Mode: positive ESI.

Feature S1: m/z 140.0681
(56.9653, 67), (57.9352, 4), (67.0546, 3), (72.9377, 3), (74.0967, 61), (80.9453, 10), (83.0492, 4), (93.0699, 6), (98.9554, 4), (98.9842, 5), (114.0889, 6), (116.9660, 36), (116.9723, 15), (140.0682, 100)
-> Best ion formula, uncertain: C5H11NNaO2+. This spectrum alone may not be enough to confirm it. Some main peaks are unassigned, so the spectrum may be mixed. Elutes at 197 s.

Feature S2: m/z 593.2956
(136.0759, 3), (140.0704, 35) C7H10NO2+, (148.0755, 44) C9H10NO+, (164.0703, 44) C9H10NO2+, (166.0862, 51) C9H12NO2+, (192.1023, 8) C11H14NO2+, (218.0822, 4), (287.1386, 29) C16H19N2O3+, (307.1650, 16) C16H23N2O4+, (311.1384, 95) C18H19N2O3+, (312.1443, 29), (313.1524, 17) C15H23NO6+•, (452.2173, 100) C25H30N3O5+, (453.2208, 16)
-> C32H41N4O7+; most likely C32H40N4O7 as [M+H]+. No structure assigned. Class: Tetrapyrroles and derivatives. Elutes at 189 s.

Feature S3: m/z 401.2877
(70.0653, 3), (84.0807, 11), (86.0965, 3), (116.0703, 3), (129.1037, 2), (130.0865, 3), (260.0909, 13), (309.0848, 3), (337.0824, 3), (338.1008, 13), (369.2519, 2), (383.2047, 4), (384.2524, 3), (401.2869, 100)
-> Fragments with one fitting formula: 130.0865 C6H12NO2+, 116.0703 C5H10NO2+, 86.0965 C5H12N+, 84.0807 C5H10N+, 70.0653 C4H8N+. Commonly read as 86.0965 (leucine or isoleucine immonium), 84.0807 (lysine or pipecolate immonium), 70.0653 (proline immonium), though other structures fit. Elutes at 191 s.

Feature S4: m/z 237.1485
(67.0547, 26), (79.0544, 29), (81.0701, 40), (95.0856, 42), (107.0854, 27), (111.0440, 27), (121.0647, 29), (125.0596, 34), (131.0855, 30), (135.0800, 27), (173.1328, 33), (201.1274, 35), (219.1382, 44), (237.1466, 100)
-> Neutral losses: H2O to 219.1382, 2 H2O to 201.1274, CH2O2 + H2O to 173.1328. Fragments with one fitting formula: 173.1328 C13H17+, 131.0855 C10H11+, 125.0596 C7H9O2+, 121.0647 C8H9O+, 111.0440 C6H7O2+, 107.0854 C8H11+, 95.0856 C7H11+, 81.0701 C6H9+, 79.0544 C6H7+, 67.0547 C5H7+. Elutes at 194 s.

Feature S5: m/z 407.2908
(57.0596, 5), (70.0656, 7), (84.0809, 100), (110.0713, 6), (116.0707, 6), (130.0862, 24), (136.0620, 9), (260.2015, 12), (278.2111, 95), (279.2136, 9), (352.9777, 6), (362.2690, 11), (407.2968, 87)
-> Neutral losses: CH3NO to 362.2690. Fragments with one fitting formula: 130.0862 C6H12NO2+, 116.0707 C5H10NO2+, 110.0713 C5H8N3+, 84.0809 C5H10N+, 70.0656 C4H8N+. Commonly read as 84.0809 (lysine or pipecolate immonium), though other structures fit. Candidate ion formulas, none certain: C23H39N2O4+ (74% of fragment height). Elutes at 195 s.

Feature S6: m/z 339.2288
(55.0547, 8) C4H7+, (81.0701, 4) C6H9+, (83.0491, 5) C5H7O+, (84.0808, 11) C5H10N+, (101.0594, 4) C5H9O2+, (105.0698, 3) C8H9+, (112.0756, 7) C6H10NO+, (126.0915, 3) C7H12NO+, (130.0862, 10) C6H12NO2+, (139.1229, 12) C8H15N2+, (140.0706, 3) C7H10NO2+, (238.1434, 3) C13H20NO3+, (239.1762, 16) C13H23N2O2+, (339.2288, 100) C18H31N2O4+ (precursor)
-> Best ion formula, uncertain: C18H31N2O4+. This scan alone may not settle the call. Elutes at 192 s.

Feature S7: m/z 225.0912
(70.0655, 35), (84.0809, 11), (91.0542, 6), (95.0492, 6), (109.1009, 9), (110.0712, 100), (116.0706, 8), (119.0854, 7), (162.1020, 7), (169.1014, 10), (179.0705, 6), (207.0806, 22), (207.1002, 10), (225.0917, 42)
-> Neutral losses: H2O to 207.0806. Fragments with one fitting formula: 169.1014 C13H13+, 162.1020 C9H12N3+, 119.0854 C9H11+, 116.0706 C5H10NO2+, 110.0712 C5H8N3+, 91.0542 C7H7+, 84.0809 C5H10N+, 70.0655 C4H8N+. Commonly read as 110.0712 (histidine immonium), 70.0655 (proline immonium), though other structures fit. Elutes at 199 s.

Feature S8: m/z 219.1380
(79.0545, 9) C6H7+, (91.0544, 17) C7H7+, (105.0701, 17) C8H9+, (107.0492, 21) C7H7O+, (119.0855, 9) C9H11+, (131.0855, 26) C10H11+ (C4H8O2 lost), (145.1013, 18) C11H13+ (C3H6O2 lost), (159.1164, 32) C12H15+ (C2H4O2 lost), (173.1327, 38) C13H17+ (CH2O2 lost), (178.0459, 53), (187.0514, 45), (191.1429, 9) C13H19O+ (CO lost), (201.1273, 29) C14H17O+ (H2O lost), (219.1377, 100) C14H19O2+ (precursor)
-> Composition C14H19O2+; not identified further. Elutes at 195 s.

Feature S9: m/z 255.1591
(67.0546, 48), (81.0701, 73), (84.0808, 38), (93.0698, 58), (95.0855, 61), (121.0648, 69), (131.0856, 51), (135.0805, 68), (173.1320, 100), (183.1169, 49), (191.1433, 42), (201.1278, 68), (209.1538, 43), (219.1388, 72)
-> Neutral losses: 2 H2O to 219.1388, CH2O2 to 209.1538, 3 H2O to 201.1278, CH2O2 + H2O to 191.1433. Fragments with one fitting formula: 135.0805 C9H11O+, 121.0648 C8H9O+, 95.0855 C7H11+, 93.0698 C7H9+, 84.0808 C5H10N+, 81.0701 C6H9+, 67.0546 C5H7+. Commonly read as 84.0808 (lysine or pipecolate immonium), though other structures fit. Elutes at 194 s.

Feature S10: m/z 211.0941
(67.0546, 32) C5H7+, (79.0544, 33) C6H7+, (81.0337, 100) C5H5O+, (81.0700, 38) C6H9+, (83.0493, 29) C5H7O+, (83.0857, 50) C6H11+, (91.0544, 37) C7H7+, (95.0493, 26) C6H7O+, (105.0697, 35) C8H9+, (147.1167, 27), (175.1120, 29), (178.0462, 51), (187.0516, 44), (193.1216, 47)
-> Best ion formula, uncertain: C9H16NaO4+. Elutes at 195 s.
Possible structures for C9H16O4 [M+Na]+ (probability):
  Azelaic acid, O=C(O)CCCCCCCC(=O)O, p=27%
  Suberic acid monomethyl ester, COC(=O)CCCCCCC(=O)O, p=4%
  other, p=69%

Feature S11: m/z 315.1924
(70.0655, 35) C4H8N+, (84.0809, 25) C5H10N+, (112.0756, 37) C6H10NO+, (123.0437, 7) C7H7O2+, (140.0705, 79) C7H10NO2+, (156.1021, 18) C8H14NO2+, (252.1962, 28), (254.1754, 29) C14H24NO3+ (CH3NO2 lost), (255.1785, 6), (270.2065, 65), (271.1649, 50) C13H23N2O4+ (C2H4O lost), (296.1855, 12), (297.1850, 12), (315.1928, 100) C15H27N2O5+ (precursor)
-> Best ion formula, uncertain: C15H27N2O5+. This scan alone may not settle the call. Elutes at 187 s.

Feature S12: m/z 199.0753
(74.0967, 34), (91.0542, 26) C7H7+, (92.0577, 5), (100.0758, 11), (129.0694, 6) C10H9+ (C3H2O2 lost), (143.0856, 12) C11H11+ (C2O2 lost), (153.0698, 13) C12H9+ (CH2O2 lost), (157.0651, 20) C11H9O+ (C2H2O lost), (157.1001, 4), (171.0807, 17) C12H11O+ (CO lost), (181.0646, 52) C13H9O+ (H2O lost), (182.0703, 4), (185.0596, 10) C12H9O2+ (CH2 lost), (199.0752, 100) C13H11O2+ (precursor)
-> Best ion formula, uncertain: C13H11O2+. Elutes at 189 s.
Possible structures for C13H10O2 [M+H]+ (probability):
  2-benzylcyclohexa-2,5-diene-1,4-dione, O=C1C=CC(=O)C(Cc2ccccc2)=C1, p=9%
  Xanthydrol, OC1c2ccccc2Oc2ccccc21, p=8%
  O=C1C=CC(=O)C2=C1C1C=CC2C12CC2, p=4%
  other, p=79%

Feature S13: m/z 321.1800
(55.0547, 20) C4H7+, (81.0700, 12) C6H9+, (83.0857, 10) C6H11+, (84.0808, 22) C5H10N+, (86.0965, 65) C5H12N+, (108.0806, 27) C7H10N+, (126.0915, 28) C7H12NO+, (146.0601, 25) C9H8NO+, (162.0549, 62) C9H8NO2+, (196.0969, 100) C10H14NO3+, (261.1596, 30) C15H21N2O2+ (C2H4O2 lost), (275.1385, 35) C15H19N2O3+ (C2H6O lost), (303.1656, 29), (321.1764, 47)
-> Best ion formula, uncertain: C17H25N2O4+. This scan alone may not settle the call. Elutes at 191 s.

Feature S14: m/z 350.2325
(70.0654, 3) C4H8N+, (81.0701, 4) C6H9+, (84.0807, 17) C5H10N+, (93.0706, 2) C7H9+, (95.0859, 3) C7H11+, (107.0859, 3) C8H11+, (137.0460, 10), (140.9225, 3), (177.1269, 2) C12H17O+, (288.1963, 20) C18H26NO2+ (C2H6O2 lost), (290.2104, 3) C18H28NO2+ (C2H4O2 lost), (306.2068, 4) C18H28NO3+ (C2H4O lost), (331.1916, 3), (350.2343, 100) C20H32NO4+ (precursor)
-> Best ion formula, uncertain: C20H32NO4+. Elutes at 192 s.

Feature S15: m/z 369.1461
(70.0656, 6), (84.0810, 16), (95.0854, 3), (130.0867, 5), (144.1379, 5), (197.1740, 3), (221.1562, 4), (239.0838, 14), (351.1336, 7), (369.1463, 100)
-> Fragments with one fitting formula: 130.0867 C6H12NO2+, 95.0854 C7H11+, 84.0810 C5H10N+, 70.0656 C4H8N+. Commonly read as 84.0810 (lysine or pipecolate immonium), 70.0656 (proline immonium), though other structures fit. Elutes at 193 s.

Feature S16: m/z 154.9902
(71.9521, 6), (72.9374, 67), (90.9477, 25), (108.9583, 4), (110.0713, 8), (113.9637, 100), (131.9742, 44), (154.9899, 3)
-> Likely inorganic or metal-containing ion. Elutes at 192 s.

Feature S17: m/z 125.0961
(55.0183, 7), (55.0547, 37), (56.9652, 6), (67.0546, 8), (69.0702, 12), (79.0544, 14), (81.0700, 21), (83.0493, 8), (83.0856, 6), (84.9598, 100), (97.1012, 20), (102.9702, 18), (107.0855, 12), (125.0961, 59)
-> C8H13O+; most likely C8H12O as [M+H]+. No structure assigned. Elutes at 195 s.

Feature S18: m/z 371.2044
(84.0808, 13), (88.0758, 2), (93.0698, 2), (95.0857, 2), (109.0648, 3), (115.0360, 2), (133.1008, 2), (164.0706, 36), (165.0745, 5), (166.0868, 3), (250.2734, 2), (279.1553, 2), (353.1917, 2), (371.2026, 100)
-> Fragments with one fitting formula: 166.0868 C9H12NO2+, 133.1008 C10H13+, 109.0648 C7H9O+, 95.0857 C7H11+, 93.0698 C7H9+, 88.0758 C4H10NO+, 84.0808 C5H10N+. Commonly read as 84.0808 (lysine or pipecolate immonium), though other structures fit. Elutes at 198 s.

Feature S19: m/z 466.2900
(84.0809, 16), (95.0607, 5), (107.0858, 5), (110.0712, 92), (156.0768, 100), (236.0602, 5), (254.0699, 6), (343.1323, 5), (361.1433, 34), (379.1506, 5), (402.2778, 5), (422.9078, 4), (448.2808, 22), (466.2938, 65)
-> Neutral losses: H2O to 448.2808. Fragments with one fitting formula: 156.0768 C6H10N3O2+, 110.0712 C5H8N3+, 84.0809 C5H10N+. Commonly read as 110.0712 (histidine immonium), 84.0809 (lysine or pipecolate immonium), though other structures fit. Elutes at 196 s.

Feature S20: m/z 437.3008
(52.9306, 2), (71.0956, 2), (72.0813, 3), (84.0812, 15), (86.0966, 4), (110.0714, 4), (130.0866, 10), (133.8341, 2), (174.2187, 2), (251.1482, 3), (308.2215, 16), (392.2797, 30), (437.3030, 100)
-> Neutral losses: CH3NO to 392.2797. Candidate ion formulas, none certain: C24H41N2O5+ (69% of fragment height). If right, neutral C24H40N2O5, [M+H]+. If C24H41N2O5+: main product ions: 392.2797 C23H38NO4+, 308.2215 C18H30NO3+, 130.0866 C6H12NO2+, 86.0966 C5H12N+, 84.0812 C5H10N+, 72.0813 C4H10N+. Elutes at 189 s.

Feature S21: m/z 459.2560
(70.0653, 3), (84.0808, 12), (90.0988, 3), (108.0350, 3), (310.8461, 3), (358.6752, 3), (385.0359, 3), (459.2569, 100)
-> Fragments with one fitting formula: 84.0808 C5H10N+, 70.0653 C4H8N+. Commonly read as 84.0808 (lysine or pipecolate immonium), 70.0653 (proline immonium), though other structures fit. Elutes at 187 s.

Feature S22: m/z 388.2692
(70.0655, 7) C4H8N+, (71.0493, 3), (84.0444, 4), (84.0809, 20) C5H10N+, (88.0757, 14) C4H10NO+, (104.0708, 4), (180.1024, 6) C10H14NO2+, (202.1427, 6) C10H20NO3+, (206.1172, 24) C12H16NO2+, (216.1604, 6), (230.1750, 100) C12H24NO3+, (274.1644, 20) C13H24NO5+, (316.2104, 4), (344.2335, 5)
-> Best ion formula, uncertain: C20H38NO6+. This scan alone may not settle the call. Elutes at 197 s.

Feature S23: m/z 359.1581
(84.0808, 2) C5H10N+, (86.0964, 4) C5H12N+, (101.0596, 2) C5H9O2+, (118.0860, 4) C5H12NO2+, (146.0583, 2), (203.0547, 2), (204.0632, 43) C9H11NNaO3+, (205.0656, 2), (206.0425, 11) C8H9NNaO4+, (220.1322, 2) C13H18NO2+, (221.0657, 4), (223.0755, 2), (327.1305, 4) C16H20N2NaO4+ (CH4O lost), (359.1577, 100) C17H24N2NaO5+ (precursor)
-> Best ion formula, uncertain: C17H24N2NaO5+. Elutes at 190 s.

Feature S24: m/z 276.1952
(84.0810, 12) C5H10N+, (85.0285, 3) C4H5O2+, (93.0701, 3) C7H9+, (95.0854, 5) C7H11+, (105.0699, 6) C8H9+, (107.0494, 4) C7H7O+, (111.0441, 5) C6H7O2+, (119.0860, 6) C9H11+, (133.1016, 6) C10H13+, (145.1005, 3) C11H13+, (161.0957, 4) C11H13O+, (176.1437, 19) C12H18N+, (230.1168, 3), (276.1958, 100) C17H26NO2+ (precursor)
-> Best ion formula, uncertain: C17H26NO2+. Elutes at 193 s.

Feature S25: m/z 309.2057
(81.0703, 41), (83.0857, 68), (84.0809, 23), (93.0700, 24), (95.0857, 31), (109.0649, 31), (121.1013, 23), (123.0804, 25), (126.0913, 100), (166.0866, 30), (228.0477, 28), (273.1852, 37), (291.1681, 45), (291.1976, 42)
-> Neutral losses: 2 H2O to 273.1852. Fragments with one fitting formula: 123.0804 C8H11O+, 121.1013 C9H13+, 109.0649 C7H9O+, 95.0857 C7H11+, 93.0700 C7H9+, 84.0809 C5H10N+, 83.0857 C6H11+, 81.0703 C6H9+. Commonly read as 84.0809 (lysine or pipecolate immonium), though other structures fit. Elutes at 198 s.

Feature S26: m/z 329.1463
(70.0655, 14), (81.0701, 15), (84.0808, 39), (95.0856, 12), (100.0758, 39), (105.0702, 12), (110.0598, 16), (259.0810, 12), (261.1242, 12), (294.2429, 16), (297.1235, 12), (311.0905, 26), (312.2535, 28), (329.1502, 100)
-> Fragments with one fitting formula: 105.0702 C8H9+, 100.0758 C5H10NO+, 95.0856 C7H11+, 84.0808 C5H10N+, 81.0701 C6H9+, 70.0655 C4H8N+. Commonly read as 84.0808 (lysine or pipecolate immonium), 70.0655 (proline immonium), though other structures fit. Elutes at 188 s.

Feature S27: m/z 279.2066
(55.0546, 7) C4H7+, (80.0496, 14) C5H6N+, (84.0809, 60) C5H10N+, (86.0965, 20) C5H12N+, (130.0863, 28) C6H12NO2+, (148.1120, 32) C10H14N+, (150.1277, 29) C10H16N+, (152.1434, 8) C10H18N+, (204.0442, 8), (209.1292, 8) C11H17N2O2+ (C5H10 lost), (216.1742, 33) C15H22N+ (CH5NO2 lost), (218.1904, 61) C15H24N+ (CH3NO2 lost), (234.1868, 14), (279.2068, 100) C16H27N2O2+ (precursor)
-> Best ion formula, uncertain: C16H27N2O2+. This scan alone may not settle the call. Elutes at 193 s.

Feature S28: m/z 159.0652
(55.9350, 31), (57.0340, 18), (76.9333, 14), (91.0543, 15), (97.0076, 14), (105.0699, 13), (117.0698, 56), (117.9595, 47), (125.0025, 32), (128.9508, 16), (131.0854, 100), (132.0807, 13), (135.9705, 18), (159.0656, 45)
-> Best ion formula, uncertain: C7H11O4+. This scan alone may not settle the call. Elutes at 190 s.

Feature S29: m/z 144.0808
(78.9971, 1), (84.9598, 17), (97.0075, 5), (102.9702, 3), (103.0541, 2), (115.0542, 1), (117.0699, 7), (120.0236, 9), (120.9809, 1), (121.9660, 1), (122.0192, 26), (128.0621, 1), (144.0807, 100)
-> Composition C10H10N+; not identified further. This ion alone may not settle the call. Elutes at 190 s.

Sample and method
Organism or sample type: Mus musculus
MS platform: Q Exactive
Study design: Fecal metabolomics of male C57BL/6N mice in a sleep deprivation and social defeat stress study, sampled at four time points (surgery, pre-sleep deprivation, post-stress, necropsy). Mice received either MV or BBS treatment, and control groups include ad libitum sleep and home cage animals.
This injection: extract: methanol-water (1:1); treatment: BBS (control); time: surgery; material: stool; method: C18 reverse phase, positive mode, Q Exactive; sleep: sleep deprivation; latitude and longitude as deposited: 42.06 N, 87.67 W; strain: C57BL/6N
Project: ONR Primary - Stool
